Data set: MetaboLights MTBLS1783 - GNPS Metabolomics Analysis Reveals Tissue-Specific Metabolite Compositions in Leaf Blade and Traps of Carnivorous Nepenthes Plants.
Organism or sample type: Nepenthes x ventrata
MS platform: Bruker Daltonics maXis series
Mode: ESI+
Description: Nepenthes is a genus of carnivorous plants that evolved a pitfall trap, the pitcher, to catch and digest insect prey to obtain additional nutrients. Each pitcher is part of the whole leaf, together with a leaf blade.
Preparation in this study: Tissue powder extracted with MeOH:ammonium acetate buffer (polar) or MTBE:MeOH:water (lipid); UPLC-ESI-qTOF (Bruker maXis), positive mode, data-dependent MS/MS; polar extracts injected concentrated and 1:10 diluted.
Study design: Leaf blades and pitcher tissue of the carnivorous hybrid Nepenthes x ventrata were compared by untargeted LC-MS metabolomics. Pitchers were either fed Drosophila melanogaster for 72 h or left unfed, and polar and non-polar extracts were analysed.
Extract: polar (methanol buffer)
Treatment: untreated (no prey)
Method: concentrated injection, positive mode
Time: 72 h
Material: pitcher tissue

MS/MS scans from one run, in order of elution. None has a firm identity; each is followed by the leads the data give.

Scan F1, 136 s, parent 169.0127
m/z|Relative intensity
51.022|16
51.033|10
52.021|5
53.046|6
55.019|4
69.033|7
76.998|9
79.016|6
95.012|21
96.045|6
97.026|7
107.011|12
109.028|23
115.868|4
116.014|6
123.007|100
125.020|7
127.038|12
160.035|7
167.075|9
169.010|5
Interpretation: C7H5O5+; most likely C7H4O5 as [M+H]+. No structure assigned. This scan alone may not settle the call.
Candidates for C7H4O5 [M+H]+, with the chance of each: 3-(2,5-dioxofuran-3-yl)prop-2-enoic acid, O=C(O)C=CC1=CC(=O)OC1=O 0.12 | 6-hydroxy-3,4-dioxocyclohexa-1,5-diene-1-carboxylic acid, O=C(O)C1=CC(=O)C(=O)C=C1O 0.06 | O=Cc1cc(C(=O)O)oc(=O)c1 (in silico) 0.05 | 6-formyl-4-oxopyran-2-carboxylic acid, O=Cc1cc(=O)cc(C(=O)O)o1 0.04 | not listed 0.73
Peak assignments: m/z 95.012 C5H3O2+ (loss of C2H2O3) | m/z 69.033 C4H5O+ (loss of C3O4) | m/z 55.019 C3H3O+ | m/z 51.022 C4H3+

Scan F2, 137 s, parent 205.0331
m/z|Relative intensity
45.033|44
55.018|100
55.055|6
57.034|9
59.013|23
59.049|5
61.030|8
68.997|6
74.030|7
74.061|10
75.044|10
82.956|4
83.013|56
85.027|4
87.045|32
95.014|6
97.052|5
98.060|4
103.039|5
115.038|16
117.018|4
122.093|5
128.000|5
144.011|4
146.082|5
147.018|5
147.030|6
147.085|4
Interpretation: C7H9O7+; most likely C7H8O7 as [M+H]+. No structure assigned.
Candidates for C7H8O7 [M+H]+, with the chance of each: COC(=O)C(O)C1COC(=O)C(=O)O1 (in silico) 0.08 | dimethyl 2-oxo-1,3-dioxolane-4,5-dicarboxylate, COC(=O)C1OC(=O)OC1C(=O)OC 0.06 | COC(=O)C1OC(=O)C(=O)OC1CO (in silico) 0.03 | not listed 0.83
Peak assignments: m/z 115.038 C5H7O3+ (loss of C2H2O4) | m/z 103.039 C4H7O3+ | m/z 87.045 C4H7O2+ | m/z 85.027 C4H5O2+ | m/z 83.013 C4H3O2+ | m/z 75.044 C3H7O2+ | m/z 68.997 C3HO2+ | m/z 59.049 C3H7O+ | m/z 59.013 C2H3O2+ | m/z 57.034 C3H5O+ | m/z 55.055 C4H7+ | m/z 55.018 C3H3O+ | m/z 45.033 C2H5O+

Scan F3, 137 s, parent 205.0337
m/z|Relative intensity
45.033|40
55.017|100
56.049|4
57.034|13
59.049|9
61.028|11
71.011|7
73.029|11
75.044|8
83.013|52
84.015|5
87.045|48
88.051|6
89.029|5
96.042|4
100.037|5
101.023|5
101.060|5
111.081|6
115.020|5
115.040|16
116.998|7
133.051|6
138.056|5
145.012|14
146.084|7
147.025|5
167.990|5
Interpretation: C7H9O7+; most likely C7H8O7 as [M+H]+. No structure assigned.
Candidates for C7H8O7 [M+H]+, with the chance of each: COC(=O)C(O)C1COC(=O)C(=O)O1 (in silico) 0.08 | dimethyl 2-oxo-1,3-dioxolane-4,5-dicarboxylate, COC(=O)C1OC(=O)OC1C(=O)OC 0.06 | COC(=O)C1OC(=O)C(=O)OC1CO (in silico) 0.03 | not listed 0.83
Peak assignments: m/z 145.012 C5H5O5+ (loss of C2H4O2) | m/z 115.040 C5H7O3+ (loss of C2H2O4) | m/z 101.023 C4H5O3+ | m/z 87.045 C4H7O2+ | m/z 83.013 C4H3O2+ | m/z 75.044 C3H7O2+ | m/z 73.029 C3H5O2+ | m/z 61.028 C2H5O2+ | m/z 59.049 C3H7O+ | m/z 57.034 C3H5O+ | m/z 55.017 C3H3O+ | m/z 45.033 C2H5O+

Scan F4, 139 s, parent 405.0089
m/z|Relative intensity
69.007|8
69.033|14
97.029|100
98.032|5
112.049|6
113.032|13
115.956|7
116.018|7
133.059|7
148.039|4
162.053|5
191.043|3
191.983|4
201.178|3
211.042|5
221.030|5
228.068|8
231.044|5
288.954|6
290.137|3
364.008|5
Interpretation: Likely Uridine 5'-diphosphate, O=c1ccn(C2OC(COP(=O)(O)OP(=O)(O)O)C(O)C2O)c(=O)[nH]1 or a close isomer (C9H14N2O12P2, [M+H]+). Class: Pyrimidine nucleotides.
Candidates for C9H14N2O12P2 [M+H]+, with the chance of each: Uridine 5'-diphosphate, O=c1ccn(C2OC(COP(=O)(O)OP(=O)(O)O)C(O)C2O)c(=O)[nH]1 0.47 | O=c1ccn(C2OC(COP(=O)(O)O)C(OP(=O)(O)O)C2O)c(=O)[nH]1 0.05 | not listed 0.48
Peak assignments: m/z 221.030 C6H10N2O5P+ | m/z 148.039 C8H6NO2+ | m/z 133.059 C4H9N2O3+ | m/z 97.029 C5H5O2+ | m/z 69.033 C4H5O+ | m/z 69.007 C2HN2O+

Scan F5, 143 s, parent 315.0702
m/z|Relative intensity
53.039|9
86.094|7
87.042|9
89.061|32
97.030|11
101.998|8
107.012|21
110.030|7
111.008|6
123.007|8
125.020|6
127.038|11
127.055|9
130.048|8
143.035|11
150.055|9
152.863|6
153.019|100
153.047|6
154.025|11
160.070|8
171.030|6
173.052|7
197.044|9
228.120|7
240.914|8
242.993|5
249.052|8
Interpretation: C13H15O9+; most likely C13H14O9 as [M+H]+. No structure assigned.
Peak assignments: m/z 197.044 C9H9O5+ | m/z 153.019 C7H5O4+ | m/z 143.035 C6H7O4+ | m/z 127.038 C6H7O3+ | m/z 111.008 C5H3O3+ | m/z 89.061 C4H9O2+ | m/z 53.039 C4H5+

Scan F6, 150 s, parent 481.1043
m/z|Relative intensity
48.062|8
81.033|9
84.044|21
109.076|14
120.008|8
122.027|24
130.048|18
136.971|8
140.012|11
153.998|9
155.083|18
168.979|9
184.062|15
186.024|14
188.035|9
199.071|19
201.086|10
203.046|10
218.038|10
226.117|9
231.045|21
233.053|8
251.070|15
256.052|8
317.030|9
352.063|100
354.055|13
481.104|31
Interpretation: Mass differences fit C5H7NO3 to 352.063. Low-mass fragments fit 109.076 C6H9N2+, 84.044 C4H6NO+. Commonly read as 84.044 (glutamate or glutamine fragment), though other structures fit. Formula candidates: C14H22N6O11P+ (100% of fragment height). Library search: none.

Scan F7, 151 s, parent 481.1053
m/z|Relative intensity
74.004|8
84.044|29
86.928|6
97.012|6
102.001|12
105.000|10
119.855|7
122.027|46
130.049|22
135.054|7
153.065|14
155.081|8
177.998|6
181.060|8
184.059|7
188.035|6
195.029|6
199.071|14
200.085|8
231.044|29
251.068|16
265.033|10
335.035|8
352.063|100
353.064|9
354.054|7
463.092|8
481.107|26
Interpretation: Mass differences fit C5H7NO3 to 352.063. Low-mass fragments fit 130.049 C5H8NO3+, 84.044 C4H6NO+. Commonly read as 84.044 (glutamate or glutamine fragment), though other structures fit. Formula candidates: C24H21N2O7S+ (93% of fragment height). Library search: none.

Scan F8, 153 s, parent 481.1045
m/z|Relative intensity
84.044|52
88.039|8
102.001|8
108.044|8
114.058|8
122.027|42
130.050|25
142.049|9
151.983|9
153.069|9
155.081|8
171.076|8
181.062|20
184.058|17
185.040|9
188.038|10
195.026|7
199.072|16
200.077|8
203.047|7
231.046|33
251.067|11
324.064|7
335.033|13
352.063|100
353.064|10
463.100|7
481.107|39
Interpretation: Mass differences fit C5H7NO3 to 352.063. Low-mass fragments fit 130.050 C5H8NO3+, 88.039 C3H6NO2+, 84.044 C4H6NO+. Commonly read as 84.044 (glutamate or glutamine fragment), though other structures fit. Formula: undetermined. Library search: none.

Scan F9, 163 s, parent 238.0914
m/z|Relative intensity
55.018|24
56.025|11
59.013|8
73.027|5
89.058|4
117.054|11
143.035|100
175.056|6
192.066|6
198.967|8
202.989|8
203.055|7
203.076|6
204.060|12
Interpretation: The ion is C8H16NO7+. This scan alone may not settle the call.

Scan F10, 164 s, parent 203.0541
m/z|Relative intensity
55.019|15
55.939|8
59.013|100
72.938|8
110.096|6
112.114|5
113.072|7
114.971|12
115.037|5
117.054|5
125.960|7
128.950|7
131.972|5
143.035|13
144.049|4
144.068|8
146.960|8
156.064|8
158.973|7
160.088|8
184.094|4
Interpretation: Tentative composition C8H11O6+.
Candidates for C8H10O6 [M+H]+, with the chance of each: 2-(3-ethoxy-4-hydroxy-5-oxo-2H-furan-2-yl)acetic acid, CCOC1=C(O)C(=O)OC1CC(=O)O 0.07 | methyl 4-oxo-4-prop-2-enoylperoxybutanoate, C=CC(=O)OOC(=O)CCC(=O)OC 0.04 | (1,2-dihydroxy-2-prop-2-enoyloxyethyl) prop-2-enoate, C=CC(=O)OC(O)C(O)OC(=O)C=C 0.04 | 3,5-dioxooctanedioic acid, O=C(O)CCC(=O)CC(=O)CC(=O)O 0.03 | 3-ethoxy-3-oxo-2-prop-2-enoyloxypropanoic acid, C=CC(=O)OC(C(=O)O)C(=O)OCC 0.03 | not listed 0.79
Peak assignments: m/z 143.035 C6H7O4+ (loss of C2H4O2) | m/z 117.054 C5H9O3+ (loss of C3H2O3) | m/z 115.037 C5H7O3+ (loss of C3H4O3) | m/z 59.013 C2H3O2+ | m/z 55.019 C3H3O+

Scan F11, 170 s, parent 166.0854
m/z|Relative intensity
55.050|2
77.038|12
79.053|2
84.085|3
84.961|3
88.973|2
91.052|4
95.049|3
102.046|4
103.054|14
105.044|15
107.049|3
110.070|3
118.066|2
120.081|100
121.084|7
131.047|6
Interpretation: C9H12NO2+; most likely C9H11NO2 as [M+H]+. No structure assigned. This scan alone may not settle the call.
Candidates for C9H11NO2 [M+H]+, with the chance of each: Phenylalanine, NC(Cc1ccccc1)C(=O)O 0.26 | not listed 0.74
Peak assignments: m/z 120.081 C8H10N+ (loss of CH2O2) | m/z 103.054 C8H7+ (loss of CH5NO2) | m/z 77.038 C6H5+ (loss of C3H7NO2)

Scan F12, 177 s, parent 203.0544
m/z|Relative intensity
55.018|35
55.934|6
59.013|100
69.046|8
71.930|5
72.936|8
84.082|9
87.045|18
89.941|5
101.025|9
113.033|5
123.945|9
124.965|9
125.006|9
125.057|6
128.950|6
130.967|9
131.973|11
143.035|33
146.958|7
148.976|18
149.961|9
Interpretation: Tentative composition C8H11O6+.
Candidates for C8H10O6 [M+H]+, with the chance of each: bis(ethenyl) 2,3-dihydroxybutanedioate, C=COC(=O)C(O)C(O)C(=O)OC=C 0.03 | O=C1OC(C(O)CO)C2=C1OCCO2 0.03 | 3,5-dioxooctanedioic acid, O=C(O)CCC(=O)CC(=O)CC(=O)O 0.03 | 2,2-diacetyloxyethenyl acetate, CC(=O)OC=C(OC(C)=O)OC(C)=O 0.03 | not listed 0.88
Peak assignments: m/z 87.045 C4H7O2+ | m/z 59.013 C2H3O2+ | m/z 55.018 C3H3O+

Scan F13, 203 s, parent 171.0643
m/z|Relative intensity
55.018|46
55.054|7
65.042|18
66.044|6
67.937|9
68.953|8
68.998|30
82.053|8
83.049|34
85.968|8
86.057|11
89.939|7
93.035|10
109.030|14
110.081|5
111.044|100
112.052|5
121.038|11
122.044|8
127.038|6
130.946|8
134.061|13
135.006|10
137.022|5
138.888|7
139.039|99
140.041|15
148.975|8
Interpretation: C8H11O4+; most likely C8H10O4 as [M+H]+. No structure assigned. This scan alone may not settle the call.
Peak assignments: m/z 139.039 C7H7O3+ (loss of CH4O) | m/z 137.022 C7H5O3+ (loss of CH6O) | m/z 127.038 C6H7O3+ (loss of C2H4O) | m/z 111.044 C6H7O2+ (loss of C2H4O2) | m/z 83.049 C5H7O+ (loss of C3H4O3) | m/z 68.998 C3HO2+ | m/z 55.054 C4H7+ | m/z 55.018 C3H3O+

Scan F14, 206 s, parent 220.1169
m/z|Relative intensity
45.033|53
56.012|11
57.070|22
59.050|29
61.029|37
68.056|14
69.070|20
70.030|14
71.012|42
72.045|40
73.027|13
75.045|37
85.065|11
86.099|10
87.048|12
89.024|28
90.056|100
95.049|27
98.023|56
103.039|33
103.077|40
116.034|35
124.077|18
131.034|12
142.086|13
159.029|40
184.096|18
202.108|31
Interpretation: Likely pantothenic acid, CC(C)(CO)C(O)C(=O)NCCC(=O)O (C9H17NO5, [M+H]+).
Candidates for C9H17NO5 [M+H]+, with the chance of each: pantothenic acid, CC(C)(CO)C(O)C(=O)NCCC(=O)O 0.78 | 3-[(2,4-dihydroxy-4-methylpentanoyl)amino]propanoic acid, CC(C)(O)CC(O)C(=O)NCCC(=O)O 0.06 | not listed 0.16
Peak assignments: m/z 202.108 C9H16NO4+ (loss of H2O) | m/z 184.096 C9H14NO3+ (loss of 2 H2O) | m/z 142.086 C7H12NO2+ (loss of C2H6O3) | m/z 131.034 C5H7O4+ (loss of C4H11NO) | m/z 116.034 C4H6NO3+ | m/z 103.039 C4H7O3+ | m/z 98.023 C4H4NO2+ | m/z 95.049 C6H7O+ | m/z 90.056 C3H8NO2+ | m/z 89.024 C3H5O3+ | m/z 85.065 C5H9O+ | m/z 75.045 C3H7O2+ | m/z 73.027 C3H5O2+ | m/z 72.045 C3H6NO+ | m/z 71.012 C3H3O2+ | m/z 69.070 C5H9+ | m/z 61.029 C2H5O2+ | m/z 59.050 C3H7O+ | m/z 57.070 C4H9+ | m/z 56.012 C2H2NO+ | m/z 45.033 C2H5O+

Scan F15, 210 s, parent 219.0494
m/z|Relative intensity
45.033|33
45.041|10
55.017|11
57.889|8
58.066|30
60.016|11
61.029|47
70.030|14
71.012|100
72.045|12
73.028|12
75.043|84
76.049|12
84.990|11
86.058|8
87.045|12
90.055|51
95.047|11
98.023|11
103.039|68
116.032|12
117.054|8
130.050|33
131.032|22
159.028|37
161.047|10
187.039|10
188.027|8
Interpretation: C8H11O7+; most likely C8H10O7 as [M+H]+. No structure assigned.
Peak assignments: m/z 159.028 C6H7O5+ (loss of C2H4O2) | m/z 117.054 C5H9O3+ | m/z 103.039 C4H7O3+ | m/z 87.045 C4H7O2+ | m/z 75.043 C3H7O2+ | m/z 73.028 C3H5O2+ | m/z 71.012 C3H3O2+ | m/z 61.029 C2H5O2+ | m/z 55.017 C3H3O+ | m/z 45.033 C2H5O+

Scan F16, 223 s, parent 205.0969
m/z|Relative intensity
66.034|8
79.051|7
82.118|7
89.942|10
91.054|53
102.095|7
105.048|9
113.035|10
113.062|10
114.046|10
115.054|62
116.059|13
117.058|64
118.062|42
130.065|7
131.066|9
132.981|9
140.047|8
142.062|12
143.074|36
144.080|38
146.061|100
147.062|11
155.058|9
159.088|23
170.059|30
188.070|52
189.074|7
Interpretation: Likely Tryptophan, NC(Cc1c[nH]c2ccccc12)C(=O)O (C11H12N2O2, [M+H]+). Class: Indoles and derivatives.
Candidates for C11H12N2O2 [M+H]+, with the chance of each: Tryptophan, NC(Cc1c[nH]c2ccccc12)C(=O)O 0.81 | not listed 0.19
Peak assignments: m/z 188.070 C11H10NO2+ (loss of NH3) | m/z 170.059 C11H8NO+ (loss of H2O + NH3) | m/z 144.080 C10H10N+ (loss of CH3NO2) | m/z 130.065 C9H8N+ indolylmethyl (quinolinium) | m/z 117.058 C8H7N+• | m/z 115.054 C9H7+ (loss of C2H6N2O2) | m/z 113.035 C4H5N2O2+ (loss of C7H8) | m/z 91.054 C7H7+ | m/z 66.034 C4H4N+

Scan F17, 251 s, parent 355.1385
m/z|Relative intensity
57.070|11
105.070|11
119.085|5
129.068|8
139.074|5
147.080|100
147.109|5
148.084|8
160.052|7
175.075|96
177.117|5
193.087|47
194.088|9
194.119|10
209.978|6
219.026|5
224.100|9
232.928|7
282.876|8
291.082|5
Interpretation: C17H23O8+; most likely C17H22O8 as [M+H]+. No structure assigned.
Candidates for C17H22O8 [M+H]+, with the chance of each: CC1CC(=O)c2c(O)cccc2C1OC1OC(CO)C(O)C(O)C1O 0.10 | Cc1ccc(OC2OC(CO)C(O)C(O)C2O)c2c1CC(C)OC2=O (in silico) 0.03 | not listed 0.87
Peak assignments: m/z 175.075 C11H11O2+ | m/z 147.080 C10H11O+ | m/z 139.074 C8H11O2+ | m/z 129.068 C10H9+ | m/z 119.085 C9H11+ | m/z 105.070 C8H9+ | m/z 57.070 C4H9+

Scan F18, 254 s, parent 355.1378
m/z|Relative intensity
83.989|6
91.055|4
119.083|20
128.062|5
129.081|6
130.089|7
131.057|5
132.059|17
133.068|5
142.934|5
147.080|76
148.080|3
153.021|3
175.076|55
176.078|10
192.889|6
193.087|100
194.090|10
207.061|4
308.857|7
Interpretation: Mass differences fit C6H10O5 to 193.087, C6H12O6 to 175.076. Formula: undetermined. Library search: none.

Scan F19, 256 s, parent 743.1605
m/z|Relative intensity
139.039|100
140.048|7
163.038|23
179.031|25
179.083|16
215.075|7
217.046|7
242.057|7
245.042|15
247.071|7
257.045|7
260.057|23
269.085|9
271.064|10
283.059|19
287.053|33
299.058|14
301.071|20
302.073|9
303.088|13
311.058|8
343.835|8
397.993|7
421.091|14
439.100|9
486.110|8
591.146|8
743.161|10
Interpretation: Tentative composition C35H35O16S+. This scan alone may not settle the call.
Peak assignments: m/z 743.161 precursor | m/z 591.146 C31H27O12+ | m/z 303.088 C13H19O6S+ | m/z 257.045 C14H9O5+ | m/z 163.038 C9H7O3+ | m/z 139.039 C7H7O3+
